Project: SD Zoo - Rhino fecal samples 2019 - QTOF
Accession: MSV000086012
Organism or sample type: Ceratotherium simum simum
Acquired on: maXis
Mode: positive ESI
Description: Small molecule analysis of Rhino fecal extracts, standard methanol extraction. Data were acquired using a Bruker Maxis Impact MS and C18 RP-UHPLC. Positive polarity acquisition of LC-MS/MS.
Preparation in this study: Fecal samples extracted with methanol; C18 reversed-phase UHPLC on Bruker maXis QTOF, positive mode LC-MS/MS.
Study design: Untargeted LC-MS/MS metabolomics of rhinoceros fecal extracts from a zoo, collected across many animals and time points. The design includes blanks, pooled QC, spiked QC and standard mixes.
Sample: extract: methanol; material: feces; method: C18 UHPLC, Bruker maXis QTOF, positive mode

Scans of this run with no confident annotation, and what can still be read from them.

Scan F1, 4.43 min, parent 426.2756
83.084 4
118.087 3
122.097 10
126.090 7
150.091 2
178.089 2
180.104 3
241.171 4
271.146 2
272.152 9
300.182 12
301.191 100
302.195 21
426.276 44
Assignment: Tentative composition C25H36N3O3+. Estimated probability 0.69.
Assigned peaks: 426.276 C25H36N3O3+ precursor; 301.191 C18H25N2O2+; 300.182 C18H24N2O2+•; 126.090 C7H12NO+; 122.097 C8H12N+; 83.084 C6H11+

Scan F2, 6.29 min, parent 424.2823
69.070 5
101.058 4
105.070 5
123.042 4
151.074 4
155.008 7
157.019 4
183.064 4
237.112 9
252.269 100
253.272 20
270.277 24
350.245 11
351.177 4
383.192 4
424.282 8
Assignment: Likely formula C20H42NO6P ([M+H]+, ion C20H43NO6P+). Estimated probability 0.86.
Assigned peaks: 424.282 C20H43NO6P+ precursor; 350.245 C17H37NO4P+; 270.277 C17H36NO+; 252.269 C17H34N+; 151.074 C9H11O2+; 105.070 C8H9+; 69.070 C5H9+

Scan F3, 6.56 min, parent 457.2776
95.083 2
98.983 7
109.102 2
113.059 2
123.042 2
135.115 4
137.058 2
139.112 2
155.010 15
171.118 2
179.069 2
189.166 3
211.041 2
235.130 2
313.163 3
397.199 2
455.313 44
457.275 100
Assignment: The ion is C22H42NaO8+. Another ion of the same compound would help confirm this.

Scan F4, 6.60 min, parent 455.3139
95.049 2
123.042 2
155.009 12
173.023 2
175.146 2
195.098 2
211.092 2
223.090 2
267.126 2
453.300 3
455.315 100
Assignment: Tentative composition C29H43O4+. A better scan would help confirm this.

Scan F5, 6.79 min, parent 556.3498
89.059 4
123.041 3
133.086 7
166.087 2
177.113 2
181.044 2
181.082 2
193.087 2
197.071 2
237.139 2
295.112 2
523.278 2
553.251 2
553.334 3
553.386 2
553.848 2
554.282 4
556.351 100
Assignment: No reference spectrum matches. Formula: undetermined. Fragments with one fitting formula: 133.086 C6H13O3+, 89.059 C4H9O2+. Often a marker: 133.086 (polyethylene glycol unit), 89.059 (polyethylene glycol unit); isomers are possible.

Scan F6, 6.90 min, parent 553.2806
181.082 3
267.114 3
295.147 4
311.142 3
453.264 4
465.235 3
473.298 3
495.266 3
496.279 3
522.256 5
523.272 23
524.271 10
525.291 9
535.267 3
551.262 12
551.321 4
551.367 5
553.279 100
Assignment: Tentative composition C30H42NaO8+. A better scan would help confirm this.

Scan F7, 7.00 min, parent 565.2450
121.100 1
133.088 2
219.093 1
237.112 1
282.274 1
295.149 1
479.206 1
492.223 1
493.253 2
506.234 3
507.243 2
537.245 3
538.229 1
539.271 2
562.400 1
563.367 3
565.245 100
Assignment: Tentative composition C33H33N4O5+. A better scan would help confirm this.

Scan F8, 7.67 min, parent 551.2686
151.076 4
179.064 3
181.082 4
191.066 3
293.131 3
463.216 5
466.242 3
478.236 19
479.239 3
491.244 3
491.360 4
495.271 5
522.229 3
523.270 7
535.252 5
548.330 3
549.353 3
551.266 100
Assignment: Tentative composition C33H35N4O4+. A better scan would help confirm this.

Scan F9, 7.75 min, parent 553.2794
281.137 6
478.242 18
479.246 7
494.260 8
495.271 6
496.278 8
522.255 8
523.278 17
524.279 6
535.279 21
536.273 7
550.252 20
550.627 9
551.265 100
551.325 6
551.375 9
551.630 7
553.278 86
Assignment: Tentative composition C30H42NaO8+. A better scan would help confirm this.

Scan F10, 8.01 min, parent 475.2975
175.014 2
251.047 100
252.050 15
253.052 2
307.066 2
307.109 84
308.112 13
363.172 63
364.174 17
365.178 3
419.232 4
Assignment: Likely formula C28H43O4P ([M+H]+, ion C28H44O4P+). Class: Organic phosphoric acids and derivatives. Estimated probability 0.90.
Candidates for C28H43O4P [M+H]+, with the chance of each: bis(2,4-ditert-butylphenyl) hydrogen phosphate, CC(C)(C)c1ccc(OP(=O)(O)Oc2ccc(C(C)(C)C)cc2C(C)(C)C)c(C(C)(C)C)c1 30%; bis(2,6-ditert-butylphenyl) hydrogen phosphate, CC(C)(C)c1cccc(C(C)(C)C)c1OP(=O)(O)Oc1c(C(C)(C)C)cccc1C(C)(C)C 7%; CC(C)(C)CC(C)(C)c1ccc(OP(=O)(O)Oc2ccc(C(C)(C)CC(C)(C)C)cc2)cc1 4%; bis(3,5-ditert-butylphenyl) hydrogen phosphate, CC(C)(C)c1cc(OP(=O)(O)Oc2cc(C(C)(C)C)cc(C(C)(C)C)c2)cc(C(C)(C)C)c1 3%; none of these 56%
Assigned peaks: 419.232 C24H36O4P+; 363.172 C20H28O4P+; 307.109 C16H20O4P+

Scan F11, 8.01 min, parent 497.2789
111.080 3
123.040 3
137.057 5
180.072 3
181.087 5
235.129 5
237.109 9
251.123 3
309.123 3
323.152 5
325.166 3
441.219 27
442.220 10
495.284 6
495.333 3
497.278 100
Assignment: Tentative composition C24H41N4O5S+. A better scan would help confirm this. Estimated probability 0.70.
Assigned peaks: 497.278 C24H41N4O5S+ precursor; 323.152 C15H23N4O2S+; 237.109 C11H15N3O3+•; 235.129 C12H17N3O2+•; 137.057 C6H7N3O+•; 123.040 C2H7N2O4+; 111.080 C7H11O+

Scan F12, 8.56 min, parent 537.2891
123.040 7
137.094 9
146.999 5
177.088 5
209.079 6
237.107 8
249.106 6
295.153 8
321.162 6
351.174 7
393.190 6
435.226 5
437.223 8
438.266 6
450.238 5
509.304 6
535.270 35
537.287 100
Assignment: Tentative composition C33H37N4O3+. A better scan would help confirm this.

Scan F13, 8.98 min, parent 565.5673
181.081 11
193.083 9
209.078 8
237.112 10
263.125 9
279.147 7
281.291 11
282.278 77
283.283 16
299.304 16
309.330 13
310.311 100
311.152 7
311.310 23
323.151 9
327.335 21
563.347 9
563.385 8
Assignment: Tentative composition C36H73N2O2+. A better scan would help confirm this. Estimated probability 0.81.
Candidates for C36H72N2O2 [M+H]+, with the chance of each: N-[2-(hexadecanoylamino)ethyl]octadecanamide, CCCCCCCCCCCCCCCCCC(=O)NCCNC(=O)CCCCCCCCCCCCCCC 15%; N-[4-(hexadecanoylamino)butyl]hexadecanamide, CCCCCCCCCCCCCCCC(=O)NCCCCNC(=O)CCCCCCCCCCCCCCC 8%; none of these 77%
Assigned peaks: 327.335 C20H43N2O+; 310.311 C20H40NO+; 299.304 C18H39N2O+; 282.278 C18H36NO+

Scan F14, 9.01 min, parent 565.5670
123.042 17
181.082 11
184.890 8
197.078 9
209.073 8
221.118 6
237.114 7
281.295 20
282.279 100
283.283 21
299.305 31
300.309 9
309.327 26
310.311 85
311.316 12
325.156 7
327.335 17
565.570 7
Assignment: Likely formula C36H72N2O2 ([M+H]+, ion C36H73N2O2+). A better scan would help confirm this. Estimated probability 0.74.
Candidates for C36H72N2O2 [M+H]+, with the chance of each: N-[2-(hexadecanoylamino)ethyl]octadecanamide, CCCCCCCCCCCCCCCCCC(=O)NCCNC(=O)CCCCCCCCCCCCCCC 22%; N-[4-(hexadecanoylamino)butyl]hexadecanamide, CCCCCCCCCCCCCCCC(=O)NCCCCNC(=O)CCCCCCCCCCCCCCC 9%; none of these 69%
Assigned peaks: 565.570 C36H73N2O2+ precursor; 327.335 C20H43N2O+; 309.327 C20H41N2+; 299.305 C18H39N2O+; 282.279 C18H36NO+; 281.295 C18H37N2+

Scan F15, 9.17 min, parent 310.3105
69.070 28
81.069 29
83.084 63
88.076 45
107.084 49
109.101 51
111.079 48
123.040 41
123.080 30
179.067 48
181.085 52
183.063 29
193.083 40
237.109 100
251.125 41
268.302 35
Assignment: Tentative composition C20H40NO+. May be an in-source fragment. Some main peaks are unassigned, so the spectrum may be mixed.

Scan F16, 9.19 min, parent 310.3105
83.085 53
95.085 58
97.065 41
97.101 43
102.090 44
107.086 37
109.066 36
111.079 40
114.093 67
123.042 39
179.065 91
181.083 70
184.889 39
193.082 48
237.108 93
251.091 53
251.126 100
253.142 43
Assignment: Tentative composition C20H40NO+. A better scan would help confirm this. Some main peaks are unassigned, so the spectrum may be mixed.

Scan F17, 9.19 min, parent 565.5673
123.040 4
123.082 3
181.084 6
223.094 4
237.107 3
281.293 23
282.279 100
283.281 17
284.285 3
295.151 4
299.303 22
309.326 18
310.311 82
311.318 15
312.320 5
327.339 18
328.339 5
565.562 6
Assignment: [M+H]+ of C36H72N2O2; probably N-[2-(hexadecanoylamino)ethyl]octadecanamide, CCCCCCCCCCCCCCCCCC(=O)NCCNC(=O)CCCCCCCCCCCCCCC or a near isomer. Estimated probability 0.72.
Candidates for C36H72N2O2 [M+H]+, with the chance of each: N-[2-(hexadecanoylamino)ethyl]octadecanamide, CCCCCCCCCCCCCCCCCC(=O)NCCNC(=O)CCCCCCCCCCCCCCC 72%; none of these 28%
Assigned peaks: 565.562 C36H73N2O2+ precursor; 310.311 C20H40NO+; 309.326 C20H41N2+; 299.303 C18H39N2O+; 282.279 C18H36NO+; 281.293 C18H37N2+

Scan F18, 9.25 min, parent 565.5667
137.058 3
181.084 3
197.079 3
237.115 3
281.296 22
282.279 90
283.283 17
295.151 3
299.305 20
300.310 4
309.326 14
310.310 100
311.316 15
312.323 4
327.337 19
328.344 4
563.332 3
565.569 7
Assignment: [M+H]+ of C36H72N2O2; probably N-[2-(hexadecanoylamino)ethyl]octadecanamide, CCCCCCCCCCCCCCCCCC(=O)NCCNC(=O)CCCCCCCCCCCCCCC or a near isomer. Estimated probability 0.72.
Candidates for C36H72N2O2 [M+H]+, with the chance of each: N-[2-(hexadecanoylamino)ethyl]octadecanamide, CCCCCCCCCCCCCCCCCC(=O)NCCNC(=O)CCCCCCCCCCCCCCC 72%; none of these 28%
Assigned peaks: 565.569 C36H73N2O2+ precursor; 327.337 C20H43N2O+; 310.310 C20H40NO+; 309.326 C20H41N2+; 299.305 C18H39N2O+; 282.279 C18H36NO+

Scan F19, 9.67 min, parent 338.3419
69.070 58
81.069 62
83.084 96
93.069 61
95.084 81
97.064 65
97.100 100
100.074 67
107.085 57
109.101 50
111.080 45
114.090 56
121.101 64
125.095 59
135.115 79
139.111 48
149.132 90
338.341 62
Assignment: Likely formula C22H43NO ([M+H]+, ion C22H44NO+). Estimated probability 0.95.
Assigned peaks: 338.341 C22H44NO+ precursor; 149.132 C11H17+; 139.111 C9H15O+; 135.115 C10H15+; 125.095 C8H13O+; 121.101 C9H13+; 114.090 C6H12NO+; 111.080 C7H11O+; 109.101 C8H13+; 107.085 C8H11+; 100.074 C5H10NO+; 97.100 C7H13+; 97.064 C6H9O+; 95.084 C7H11+; 93.069 C7H9+; 83.084 C6H11+; 81.069 C6H9+; 69.070 C5H9+

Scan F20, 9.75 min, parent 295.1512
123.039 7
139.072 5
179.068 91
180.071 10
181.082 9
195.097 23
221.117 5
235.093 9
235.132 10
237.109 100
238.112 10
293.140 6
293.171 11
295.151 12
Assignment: Tentative composition C14H24NaO5+. Estimated probability 0.80.
Candidates for C14H24O5 [M+Na]+, with the chance of each: 1,2-bis[(4S)-2,2-dimethyl-1,3-dioxolan-4-yl]but-3-en-2-ol, C=CC(O)(CC1COC(C)(C)O1)C1COC(C)(C)O1 16%; none of these 84%
Assigned peaks: 295.151 C14H24NaO5+ precursor; 237.109 C11H18NaO4+; 235.132 C14H19O3+; 235.093 C11H16NaO4+; 221.117 C13H17O3+; 181.082 C8H14NaO3+; 179.068 C8H12NaO3+; 139.072 C6H12NaO2+

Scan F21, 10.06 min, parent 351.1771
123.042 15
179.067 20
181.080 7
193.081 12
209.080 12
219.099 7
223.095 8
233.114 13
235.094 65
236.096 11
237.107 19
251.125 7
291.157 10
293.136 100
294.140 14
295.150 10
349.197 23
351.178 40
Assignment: Likely formula C17H28O6 ([M+Na]+, ion C17H28NaO6+).

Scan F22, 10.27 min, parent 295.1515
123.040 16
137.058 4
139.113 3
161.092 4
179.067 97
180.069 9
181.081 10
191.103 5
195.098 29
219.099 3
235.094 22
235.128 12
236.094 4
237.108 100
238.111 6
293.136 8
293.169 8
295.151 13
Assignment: Tentative composition C14H24NaO5+. Estimated probability 0.80.
Candidates for C14H24O5 [M+Na]+, with the chance of each: 1,2-bis[(4S)-2,2-dimethyl-1,3-dioxolan-4-yl]but-3-en-2-ol, C=CC(O)(CC1COC(C)(C)O1)C1COC(C)(C)O1 16%; none of these 84%
Assigned peaks: 295.151 C14H24NaO5+ precursor; 237.108 C11H18NaO4+; 235.128 C12H20NaO3+; 235.094 C11H16NaO4+; 195.098 C9H16NaO3+; 191.103 C10H16NaO2+; 179.067 C8H12NaO3+; 137.058 C6H10NaO2+; 123.040 C5H8NaO2+

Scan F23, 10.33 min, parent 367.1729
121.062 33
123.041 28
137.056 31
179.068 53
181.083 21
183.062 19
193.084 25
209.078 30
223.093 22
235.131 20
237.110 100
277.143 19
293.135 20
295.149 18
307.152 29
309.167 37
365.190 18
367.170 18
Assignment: Likely formula C17H28O7 ([M+Na]+, ion C17H28NaO7+). A better scan would help confirm this. Estimated probability 0.76.
Assigned peaks: 367.170 C17H28NaO7+ precursor; 307.152 C17H23O5+; 295.149 C14H24NaO5+; 277.143 C16H21O4+; 235.131 C14H19O3+; 223.093 C10H16NaO4+; 209.078 C9H14NaO4+; 193.084 C11H13O3+; 183.062 C7H12NaO4+; 181.083 C8H14NaO3+; 179.068 C8H12NaO3+; 137.056 C6H10NaO2+; 123.041 C5H8NaO2+; 121.062 C6H10NaO+

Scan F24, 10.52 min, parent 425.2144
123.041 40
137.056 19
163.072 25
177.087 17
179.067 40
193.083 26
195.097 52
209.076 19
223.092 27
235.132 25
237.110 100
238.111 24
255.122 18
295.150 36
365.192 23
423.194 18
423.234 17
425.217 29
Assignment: Likely formula C20H34O8 ([M+Na]+, ion C20H34NaO8+). Estimated probability 0.89.
Assigned peaks: 425.217 C20H34NaO8+ precursor; 365.192 C18H30NaO6+; 295.150 C14H24NaO5+; 255.122 C13H19O5+; 235.132 C14H19O3+; 223.092 C10H16NaO4+; 195.097 C9H16NaO3+; 193.083 C9H14NaO3+; 179.067 C8H12NaO3+; 177.087 C9H14NaO2+; 163.072 C8H12NaO2+; 137.056 C6H10NaO2+; 123.041 C5H8NaO2+

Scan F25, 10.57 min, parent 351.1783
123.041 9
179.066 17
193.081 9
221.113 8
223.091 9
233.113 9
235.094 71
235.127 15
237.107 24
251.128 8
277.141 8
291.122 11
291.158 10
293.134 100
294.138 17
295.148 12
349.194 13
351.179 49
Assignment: Likely formula C17H28O6 ([M+Na]+, ion C17H28NaO6+). Estimated probability 0.85.
Assigned peaks: 351.179 C17H28NaO6+ precursor; 295.148 C14H24NaO5+; 293.134 C14H22NaO5+; 291.158 C17H23O4+; 251.128 C14H19O4+; 237.107 C11H18NaO4+; 235.094 C11H16NaO4+; 233.113 C12H18NaO3+; 223.091 C10H16NaO4+; 221.113 C11H18NaO3+; 123.041 C5H8NaO2+
